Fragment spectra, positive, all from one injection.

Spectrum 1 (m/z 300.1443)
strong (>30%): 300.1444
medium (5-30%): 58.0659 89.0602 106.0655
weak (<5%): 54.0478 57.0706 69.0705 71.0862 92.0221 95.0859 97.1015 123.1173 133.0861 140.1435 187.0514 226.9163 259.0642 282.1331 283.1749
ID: Formula candidates: C14H22NO6+ (score 0.87, explains 60%). Top candidate: [M+H]+ of C14H21NO6. Under C14H22NO6+: fragments: 140.1435 C9H18N+, 133.0861 C6H13O3+, 123.1173 C9H15+, 106.0655 C7H8N+, 97.1015 C7H13+, 95.0859 C7H11+, 89.0602 C4H9O2+, 71.0862 C5H11+, 69.0705 C5H9+, 58.0659 C3H8N+, 57.0706 C4H9+. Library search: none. Eluted at 6.5 min.

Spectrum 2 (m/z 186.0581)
strong (>30%): 186.0580 [precursor]
medium (5-30%): 106.0655 [C7H8N+ loss of CH4O2S]
weak (<5%): 84.9603 88.0221 [C3H6NS+ loss of C5H6O2] 93.0576 [C6H7N+•] 102.9706 130.1591 168.0474 [C8H10NOS+ loss of H2O]
ID: Best ion formula, uncertain: C8H12NO2S+. Eluted at 6.5 min.

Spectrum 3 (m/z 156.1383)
strong (>30%): 58.0659 [C3H8N+ loss of C6H10O] 98.0969 [C6H12N+ loss of C3H6O] 156.1382 [precursor]
medium (5-30%): 96.0813 [C6H10N+ loss of C3H8O]
weak (<5%): 70.0658 [C4H8N+ loss of C5H10O] 73.0765 81.0705 97.0765 99.0810 [C6H11O+ loss of C3H7N] 99.1001 114.9529
ID: Tentatively Triacetonamine, CC1(C)CC(=O)CC(C)(C)N1 (C9H17NO, [M+H]+). Eluted at 6.5 min.
Chance of each structure for C9H17NO [M+H]+: Triacetonamine, CC1(C)CC(=O)CC(C)(C)N1: 0.66; other: 0.34

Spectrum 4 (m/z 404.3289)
strong (>30%): 69.0706 [C5H9+] 81.0704 [C6H9+] 83.0860 [C6H11+] 95.0859 [C7H11+] 109.1016 [C8H13+] 319.2997 336.3253 368.3521
medium (5-30%): 55.0551 [C4H7+] 57.0708 [C4H9+] 67.0550 [C5H7+] 71.0497 [C4H7O+] 71.0863 [C5H11+] 83.0496 [C5H7O+] 91.0550 [C7H7+] 92.0237 93.0701 [C7H9+] 97.1017 [C7H13+] 101.0601 [C5H9O2+] 107.0859 [C8H11+] 111.1172 [C8H15+] 111.9777 116.9686 119.0855 [C9H11+] 123.1169 [C9H15+] 129.0181 133.1012 [C10H13+] 147.1163 [C11H15+] 148.9588 161.1331 [C12H17+] 195.0368 277.2152 295.2270 301.2875 385.3295 386.3364
ID: Best ion formula, uncertain: C23H47ClNO2+. Eluted at 6.5 min.

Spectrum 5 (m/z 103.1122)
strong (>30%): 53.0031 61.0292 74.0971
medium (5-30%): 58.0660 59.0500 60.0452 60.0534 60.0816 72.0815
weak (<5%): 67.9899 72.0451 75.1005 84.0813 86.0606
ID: By mass alone: 74.0971 C4H12N+, 72.0815 C4H10N+. No formula scored well. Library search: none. Eluted at 6.5 min.

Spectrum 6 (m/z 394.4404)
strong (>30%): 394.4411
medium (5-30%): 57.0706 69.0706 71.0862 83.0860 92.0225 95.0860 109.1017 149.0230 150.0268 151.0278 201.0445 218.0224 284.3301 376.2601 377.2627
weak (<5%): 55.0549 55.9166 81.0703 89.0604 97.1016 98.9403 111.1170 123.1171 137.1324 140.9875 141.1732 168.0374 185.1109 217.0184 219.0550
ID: By mass alone: 137.1324 C10H17+, 123.1171 C9H15+, 111.1170 C8H15+, 109.1017 C8H13+, 97.1016 C7H13+, 95.0860 C7H11+, 89.0604 C4H9O2+, 83.0860 C6H11+, 81.0703 C6H9+, 71.0862 C5H11+, 69.0706 C5H9+, 55.0549 C4H7+. No formula scored well. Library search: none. Eluted at 6.5 min.

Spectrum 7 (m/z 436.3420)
strong (>30%): 149.0233 [C8H5O3+]
medium (5-30%): 57.0708 [C4H9+] 71.0863 [C5H11+] 167.0336 [C8H7O4+] 279.1590 [C16H23O4+ loss of C10H23N]
weak (<5%): 73.0291 [C3H5O2+] 89.0603 92.0211 376.2581 391.2841
ID: Ion C26H46NO4+, likely [M+NH4]+ of C26H42O4; structure open. Likely class: Benzene and substituted derivatives. Eluted at 6.5 min.
Chance of each structure for C26H42O4 [M+NH4]+: Dinonyl phthalate, CCCCCCCCCOC(=O)c1ccccc1C(=O)OCCCCCCCCC: 0.11; Octyl decyl phthalate, CCCCCCCCCCOC(=O)c1ccccc1C(=O)OCCCCCCCC: 0.05; 1-O-heptyl 2-O-undecyl benzene-1,2-dicarboxylate, CCCCCCCCCCCOC(=O)c1ccccc1C(=O)OCCCCCCC: 0.04; bis(2-ethylheptyl) benzene-1,2-dicarboxylate, CCCCCC(CC)COC(=O)c1ccccc1C(=O)OCC(CC)CCCCC: 0.03; other: 0.77

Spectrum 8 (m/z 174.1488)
strong (>30%): 88.0221 98.0968 [C6H12N+ loss of C3H8O2] 156.1382 [C9H18NO+ loss of H2O]
medium (5-30%): 58.0660 [C3H8N+ loss of C6H12O2] 92.0211 130.0323
weak (<5%): 86.0063 99.0808 157.1422
ID: Ion formula C9H20NO2+; adduct and structure open. Eluted at 6.5 min.
Chance of each structure for C9H21NO3 [M+H-H2O]+: Triisopropanolamine, CC(O)CN(CC(C)O)CC(C)O: 0.30; other: 0.70

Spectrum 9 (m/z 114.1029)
strong (>30%): 71.0611 [C3H7N2+ loss of C2H5N] 114.1027 [precursor]
medium (5-30%): 55.0187 56.0503 [C3H6N+ loss of C2H6N2] 58.0660 [C3H8N+ loss of C2H4N2] 70.0657 [C4H8N+ loss of CH4N2] 88.9372 96.0812
weak (<5%): 57.0706 72.0451 72.0814 83.0861 97.0845
ID: Ion C5H12N3+, likely [M+H]+ of C5H11N3; structure open. Eluted at 6.6 min.

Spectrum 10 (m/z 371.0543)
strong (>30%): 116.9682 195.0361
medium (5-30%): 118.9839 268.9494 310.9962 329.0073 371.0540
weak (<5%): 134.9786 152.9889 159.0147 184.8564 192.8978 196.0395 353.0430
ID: Reads as metal adduct ion. Eluted at 6.6 min.

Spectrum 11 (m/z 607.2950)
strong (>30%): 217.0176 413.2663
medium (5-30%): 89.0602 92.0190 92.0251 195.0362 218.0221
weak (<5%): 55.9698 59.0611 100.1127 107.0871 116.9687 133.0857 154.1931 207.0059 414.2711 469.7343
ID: By mass alone: 92.0251 C4H2N3+, 89.0602 C4H9O2+. No formula scored well. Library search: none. Eluted at 6.6 min.

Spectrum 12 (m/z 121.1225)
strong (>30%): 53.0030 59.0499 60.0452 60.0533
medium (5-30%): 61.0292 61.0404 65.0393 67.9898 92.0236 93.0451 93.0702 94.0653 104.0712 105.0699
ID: No formula scored well. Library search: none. Eluted at 6.6 min.

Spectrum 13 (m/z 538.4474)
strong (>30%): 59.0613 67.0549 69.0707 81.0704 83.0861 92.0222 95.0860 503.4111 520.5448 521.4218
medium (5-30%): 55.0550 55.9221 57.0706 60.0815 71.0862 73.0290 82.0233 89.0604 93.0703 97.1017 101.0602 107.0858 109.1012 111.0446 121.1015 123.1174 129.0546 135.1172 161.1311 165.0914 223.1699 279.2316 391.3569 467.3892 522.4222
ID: Precursor loses NH3 to 521.4218, H2O + NH3 to 503.4111. By mass alone: 135.1172 C10H15+, 129.0546 C6H9O3+, 123.1174 C9H15+, 121.1015 C9H13+, 111.0446 C6H7O2+, 109.1012 C8H13+, 107.0858 C8H11+, 101.0602 C5H9O2+, 97.1017 C7H13+, 95.0860 C7H11+, 93.0703 C7H9+, 89.0604 C4H9O2+, 83.0861 C6H11+, 81.0704 C6H9+, 73.0290 C3H5O2+, 71.0862 C5H11+, 67.0549 C5H7+, 60.0815 C3H10N+, 57.0706 C4H9+. No formula scored well. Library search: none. Eluted at 6.6 min.

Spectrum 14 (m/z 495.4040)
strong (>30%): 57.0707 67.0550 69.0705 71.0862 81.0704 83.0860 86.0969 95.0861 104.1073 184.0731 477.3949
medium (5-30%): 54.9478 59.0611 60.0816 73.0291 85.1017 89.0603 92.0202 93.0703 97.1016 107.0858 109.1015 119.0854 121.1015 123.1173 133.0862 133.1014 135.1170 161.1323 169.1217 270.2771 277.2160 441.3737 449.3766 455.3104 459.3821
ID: Precursor loses H2O to 477.3949, 3 H2O to 441.3737. By mass alone: 135.1170 C10H15+, 133.1014 C10H13+, 133.0862 C6H13O3+, 123.1173 C9H15+, 121.1015 C9H13+, 109.1015 C8H13+, 107.0858 C8H11+, 104.1073 C5H14NO+, 97.1016 C7H13+, 95.0861 C7H11+, 93.0703 C7H9+, 89.0603 C4H9O2+, 86.0969 C5H12N+, 85.1017 C6H13+, 83.0860 C6H11+, 81.0704 C6H9+, 73.0291 C3H5O2+, 71.0862 C5H11+, 69.0705 C5H9+, 67.0550 C5H7+. No formula scored well. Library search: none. Eluted at 6.6 min.

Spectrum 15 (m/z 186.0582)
strong (>30%): 186.0580 [precursor]
medium (5-30%): 106.0655 [C7H8N+ loss of CH4O2S]
weak (<5%): 74.0969 84.9602 88.0221 [C3H6NS+ loss of C5H6O2] 93.0577 [C6H7N+•] 126.0914 [C7H12NO+ loss of COS] 130.1592 168.0476 [C8H10NOS+ loss of H2O]
ID: Best ion formula, uncertain: C8H12NO2S+. Eluted at 6.6 min.

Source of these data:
Source: Homo sapiens
MS platform: Q-Exactive MS
Study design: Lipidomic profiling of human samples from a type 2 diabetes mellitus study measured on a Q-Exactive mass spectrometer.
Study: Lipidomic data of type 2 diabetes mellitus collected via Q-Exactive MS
Keywords: metabolomics
